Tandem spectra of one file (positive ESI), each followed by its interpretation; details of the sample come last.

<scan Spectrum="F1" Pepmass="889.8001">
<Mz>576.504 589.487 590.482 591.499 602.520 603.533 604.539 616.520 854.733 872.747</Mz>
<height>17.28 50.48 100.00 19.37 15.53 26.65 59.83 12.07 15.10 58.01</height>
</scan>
Best ion formula, uncertain: C60H105O4+. tR 9.5 min.

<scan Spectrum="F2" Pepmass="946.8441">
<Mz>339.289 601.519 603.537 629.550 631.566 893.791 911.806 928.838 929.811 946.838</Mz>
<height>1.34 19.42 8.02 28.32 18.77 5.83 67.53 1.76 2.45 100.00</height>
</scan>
Best ion formula, uncertain: C59H112NO7+. tR 9.8 min.
Fragment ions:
  601.519 C39H69O4+
  603.537 C39H71O4+
  629.550 C41H73O4+
  631.566 C41H75O4+
  893.791 C59H105O5+ (loss of 2 H2O + NH3)
  911.806 C59H107O6+ (loss of H2O + NH3)
  946.838 C59H112NO7+ precursor

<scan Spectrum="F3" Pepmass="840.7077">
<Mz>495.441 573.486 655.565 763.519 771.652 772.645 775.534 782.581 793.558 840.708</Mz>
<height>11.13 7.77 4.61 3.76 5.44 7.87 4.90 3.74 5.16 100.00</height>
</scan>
Best ion formula, uncertain: C53H94NO6+. Class: Glycerolipids. Estimated probability 0.80. tR 9.8 min.
Fragment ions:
  495.441 C31H59O4+
  573.486 C37H65O4+
  655.565 C43H75O4+
  771.652 C49H87O6+ (loss of C4H7N)
  772.645 C48H86NO6+ (loss of C5H8)
  840.708 C53H94NO6+ precursor

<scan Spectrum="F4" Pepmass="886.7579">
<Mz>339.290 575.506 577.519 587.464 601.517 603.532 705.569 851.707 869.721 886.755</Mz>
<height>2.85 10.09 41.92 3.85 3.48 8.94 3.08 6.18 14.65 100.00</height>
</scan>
Best ion formula, uncertain: C55H100NO7+. tR 9.8 min.
Fragment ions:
  339.290 C21H39O3+
  575.506 C37H67O4+
  577.519 C37H69O4+
  587.464 C37H63O5+
  601.517 C39H69O4+
  603.532 C39H71O4+
  705.569 C43H77O7+
  851.707 C55H95O6+ (loss of H2O + NH3)
  869.721 C55H97O7+ (loss of NH3)
  886.755 C55H100NO7+ precursor

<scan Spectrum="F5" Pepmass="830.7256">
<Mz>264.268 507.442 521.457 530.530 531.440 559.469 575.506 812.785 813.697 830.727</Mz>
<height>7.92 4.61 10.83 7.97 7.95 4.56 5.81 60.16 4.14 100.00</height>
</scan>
Best ion formula, uncertain: C52H96NO6+. tR 9.9 min.

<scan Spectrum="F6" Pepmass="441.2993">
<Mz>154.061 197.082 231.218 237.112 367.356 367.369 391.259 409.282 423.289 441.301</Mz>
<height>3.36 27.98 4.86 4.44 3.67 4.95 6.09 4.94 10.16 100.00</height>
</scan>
Best ion formula, uncertain: C28H41O4+. This spectrum alone may not be enough to confirm it. Estimated probability 0.51. tR 10.0 min.
Possible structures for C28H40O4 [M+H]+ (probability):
  CC(=O)C1=C(O)C2(CC=C(C)C)CC(CC=C(C)C)C(C)(C)C(CC=C(C)C)(C1=O)C2=O: 12%
  something else: 88%
Fragment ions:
  154.061 C8H10O3+•
  197.082 C10H13O4+
  237.112 C13H17O4+
  423.289 C28H39O3+ (loss of H2O)
  441.301 C28H41O4+ precursor

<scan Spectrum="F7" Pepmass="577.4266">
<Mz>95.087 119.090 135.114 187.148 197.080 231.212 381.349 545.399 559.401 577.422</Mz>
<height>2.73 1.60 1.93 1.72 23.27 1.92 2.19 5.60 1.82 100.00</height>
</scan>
Losses from the precursor: CH4O to 545.399. By mass alone: 95.087 C7H11+. tR 10.0 min.

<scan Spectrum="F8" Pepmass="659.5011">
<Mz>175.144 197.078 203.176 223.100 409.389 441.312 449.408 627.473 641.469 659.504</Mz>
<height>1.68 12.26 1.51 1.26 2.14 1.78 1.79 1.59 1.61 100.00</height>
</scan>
Losses from the precursor: CH4O to 627.473. tR 10.0 min.

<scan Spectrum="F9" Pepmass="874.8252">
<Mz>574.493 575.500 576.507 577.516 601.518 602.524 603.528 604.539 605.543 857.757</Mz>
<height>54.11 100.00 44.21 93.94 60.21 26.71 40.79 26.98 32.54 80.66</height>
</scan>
Best ion formula, uncertain: C56H108NO5+. Estimated probability 0.59. tR 10.2 min.
Fragment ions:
  574.493 C37H66O4+•
  575.500 C37H67O4+
  576.507 C37H68O4+•
  577.516 C37H69O4+
  604.539 C39H72O4+•

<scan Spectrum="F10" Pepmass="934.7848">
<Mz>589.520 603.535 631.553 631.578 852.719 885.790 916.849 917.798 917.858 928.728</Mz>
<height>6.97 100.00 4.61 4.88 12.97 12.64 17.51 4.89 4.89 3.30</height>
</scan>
C60H104NO6+; most likely C60H100O6 as [M+NH4]+. No structure assigned. Class: Glycerolipids. Estimated probability 0.84. tR 10.3 min.
Fragment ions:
  589.520 C38H69O4+
  603.535 C39H71O4+
  631.578 C45H75O+
  852.719 C58H94NO3+ (loss of C2H10O3)

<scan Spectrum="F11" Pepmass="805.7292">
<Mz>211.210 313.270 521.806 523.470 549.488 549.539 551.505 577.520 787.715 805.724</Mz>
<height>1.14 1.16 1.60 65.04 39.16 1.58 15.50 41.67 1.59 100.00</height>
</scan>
Best ion formula, uncertain: C51H97O6+. tR 10.3 min.
Fragment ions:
  523.470 C33H63O4+
  549.488 C35H65O4+
  551.505 C35H67O4+
  577.520 C37H69O4+
  805.724 C51H97O6+ precursor

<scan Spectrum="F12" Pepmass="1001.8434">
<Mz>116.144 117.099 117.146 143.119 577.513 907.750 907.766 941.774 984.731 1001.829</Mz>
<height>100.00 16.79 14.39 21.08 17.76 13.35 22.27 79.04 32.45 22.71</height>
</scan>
By mass alone: 143.119 C7H15N2O+, 116.144 C7H18N+. tR 10.5 min.

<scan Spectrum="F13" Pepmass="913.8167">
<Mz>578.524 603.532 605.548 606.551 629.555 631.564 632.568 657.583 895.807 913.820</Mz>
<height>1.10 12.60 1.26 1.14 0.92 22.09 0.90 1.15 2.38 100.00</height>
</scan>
Best ion formula, uncertain: C57H110NaO6+. tR 10.8 min.
Fragment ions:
  657.583 C41H78NaO4+
  895.807 C57H108NaO5+ (loss of H2O)
  913.820 C57H110NaO6+ precursor

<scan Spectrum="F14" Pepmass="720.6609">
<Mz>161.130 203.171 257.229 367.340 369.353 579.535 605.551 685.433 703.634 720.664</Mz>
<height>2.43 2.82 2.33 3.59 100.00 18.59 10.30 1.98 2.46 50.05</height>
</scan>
A weak lead: CE 22:3, C49H82O2, [M+NH4]+. Estimated probability 0.87. tR 11.1 min.
Fragment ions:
  369.353 C27H45+
  579.535 C40H69NO+•
  605.551 C42H71NO+•
  720.664 C49H86NO2+ precursor

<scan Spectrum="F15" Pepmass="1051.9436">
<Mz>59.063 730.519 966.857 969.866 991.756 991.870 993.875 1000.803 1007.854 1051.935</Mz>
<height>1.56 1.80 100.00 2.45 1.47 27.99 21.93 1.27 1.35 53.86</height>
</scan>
Best ion formula, uncertain: C67H123N2O6+. This ion alone may not settle the call. Estimated probability 0.62. tR 11.2 min.
Fragment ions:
  966.857 C66H112NO3+ (loss of CH11NO3)
  991.870 C65H115O6+ (loss of C2H8N2)
  993.875 C64H115NO6+•
  1051.935 C67H123N2O6+ precursor

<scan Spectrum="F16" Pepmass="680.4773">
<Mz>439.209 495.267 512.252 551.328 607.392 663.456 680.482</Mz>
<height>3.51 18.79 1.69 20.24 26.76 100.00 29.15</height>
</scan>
[M+NH4]+ of C42H63O4P, probably Tris(2,4-di-tert-butylphenyl)phosphate, CC(C)(C)c1ccc(OP(=O)(Oc2ccc(C(C)(C)C)cc2C(C)(C)C)Oc2ccc(C(C)(C)C)cc2C(C)(C)C)c(C(C)(C)C)c1. Class: Organic phosphoric acids and derivatives. Estimated probability 0.73. tR 11.5 min.
Possible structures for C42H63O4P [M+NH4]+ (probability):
  Tris(2,4-di-tert-butylphenyl)phosphate, CC(C)(C)c1ccc(OP(=O)(Oc2ccc(C(C)(C)C)cc2C(C)(C)C)Oc2ccc(C(C)(C)C)cc2C(C)(C)C)c(C(C)(C)C)c1: 73%
  tris(3,5-ditert-butylphenyl) phosphate, CC(C)(C)c1cc(OP(=O)(Oc2cc(C(C)(C)C)cc(C(C)(C)C)c2)Oc2cc(C(C)(C)C)cc(C(C)(C)C)c2)cc(C(C)(C)C)c1: 4%
  something else: 23%
Fragment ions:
  495.267 C30H40O4P+
  551.328 C34H48O4P+
  607.392 C38H56O4P+ (loss of C4H11N)
  663.456 C42H64O4P+ (loss of NH3)
  680.482 C42H67NO4P+ precursor

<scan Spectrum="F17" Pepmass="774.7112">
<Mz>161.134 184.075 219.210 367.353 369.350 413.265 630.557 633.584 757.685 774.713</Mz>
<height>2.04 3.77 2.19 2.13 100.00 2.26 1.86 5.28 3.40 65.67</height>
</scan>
A weak lead: CE 26:4, C53H88O2, [M+NH4]+. Estimated probability 0.64. tR 11.5 min.
Fragment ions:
  369.350 C27H45+
  774.713 C53H92NO2+ precursor

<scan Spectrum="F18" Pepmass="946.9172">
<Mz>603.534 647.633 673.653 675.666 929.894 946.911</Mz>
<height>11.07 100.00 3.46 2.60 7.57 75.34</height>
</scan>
C61H120NO5+; most likely C61H116O5 as [M+NH4]+. No structure assigned. Class: Glycerolipids. Estimated probability 0.82. tR 11.8 min.
Fragment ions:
  647.633 C43H83O3+
  929.894 C61H117O5+ (loss of NH3)
  946.911 C61H120NO5+ precursor

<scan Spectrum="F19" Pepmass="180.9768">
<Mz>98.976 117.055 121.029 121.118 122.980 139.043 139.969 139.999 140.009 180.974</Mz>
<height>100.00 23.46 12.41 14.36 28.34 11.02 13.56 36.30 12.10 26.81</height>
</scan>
Not annotated. tR 11.8 min.

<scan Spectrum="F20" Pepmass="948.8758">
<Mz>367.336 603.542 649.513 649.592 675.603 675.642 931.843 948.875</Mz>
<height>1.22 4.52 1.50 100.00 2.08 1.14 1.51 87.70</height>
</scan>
Best ion formula, uncertain: C63H114NO4+. Estimated probability 0.66. tR 11.9 min.
Possible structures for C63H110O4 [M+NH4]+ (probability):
  CCCCCCCCC=CCCCCCCCC(=O)OCC(C)CCCC(C)C1CCC2C3CC=C4CC(OC(=O)CCCCCCCC=CCCCCCCCC)CCC4(C)C3CCC12C (in silico): 7%
  CCCCCCCCC=CCCCCCCCC(=O)OC1CCC2(C)C(=CCC3C2CCC2(C)C(C(C)CCC(OC(=O)CCCCCCCC=CCCCCCCCC)C(C)C)CCC32)C1 (in silico): 3%
  something else: 90%
Fragment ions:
  649.592 C45H77O2+
  948.875 C63H114NO4+ precursor

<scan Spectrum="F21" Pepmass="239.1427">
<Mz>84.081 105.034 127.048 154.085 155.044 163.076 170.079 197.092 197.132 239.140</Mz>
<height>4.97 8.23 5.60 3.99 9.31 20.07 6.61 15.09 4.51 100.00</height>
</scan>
Losses from the precursor: C2H2O to 197.132. tR 12.0 min.

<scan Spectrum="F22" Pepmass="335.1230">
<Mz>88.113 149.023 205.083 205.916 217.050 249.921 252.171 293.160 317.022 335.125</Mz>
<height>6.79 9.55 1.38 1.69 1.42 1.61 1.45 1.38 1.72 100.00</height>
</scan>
Best ion formula, uncertain: C19H20NaO4+. This ion alone may not settle the call. tR 12.2 min.

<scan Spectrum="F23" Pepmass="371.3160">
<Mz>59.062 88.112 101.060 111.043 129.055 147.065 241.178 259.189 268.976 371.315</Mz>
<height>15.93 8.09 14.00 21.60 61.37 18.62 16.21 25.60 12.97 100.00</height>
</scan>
[M+H]+ of C22H42O4; best candidate, uncertain: Di(2-ethylhexyl) adipate, CCCCC(CC)COC(=O)CCCCC(=O)OCC(CC)CCCC. Class: Fatty Acyls. Estimated probability 0.55. tR 12.4 min.
Possible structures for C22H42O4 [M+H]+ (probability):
  Di(2-ethylhexyl) adipate, CCCCC(CC)COC(=O)CCCCC(=O)OCC(CC)CCCC: 55%
  Dioctyl adipate, CCCCCCCCOC(=O)CCCCC(=O)OCCCCCCCC: 12%
  bis(6-methylheptyl) hexanedioate, CC(C)CCCCCOC(=O)CCCCC(=O)OCCCCCC(C)C: 4%
  something else: 29%
Fragment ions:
  101.060 C5H9O2+
  111.043 C6H7O2+
  129.055 C6H9O3+
  147.065 C6H11O4+
  241.178 C14H25O3+
  259.189 C14H27O4+
  371.315 C22H43O4+ precursor

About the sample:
Species: Homo sapiens
Study design: Lipidomics of HuH-7_Lok liver cell lines with stable overexpression or shRNA knockdown of NAFLD-associated genes such as PNPLA3, GCKR, PPP1R3B and TM6SF2. All cells were loaded with oleate-BSA before collection. The design compares modified lines with vector or non-targeting controls.
Sample: genotype: PNPLA3 I148M variant overexpression; material: HuH-7_Lok liver cell line cells; dose: 200 µM oleate for 24 h; medium: delipidated serum DMEM; treatment: BSA-oleate; strain: HuH-7_Lok
Data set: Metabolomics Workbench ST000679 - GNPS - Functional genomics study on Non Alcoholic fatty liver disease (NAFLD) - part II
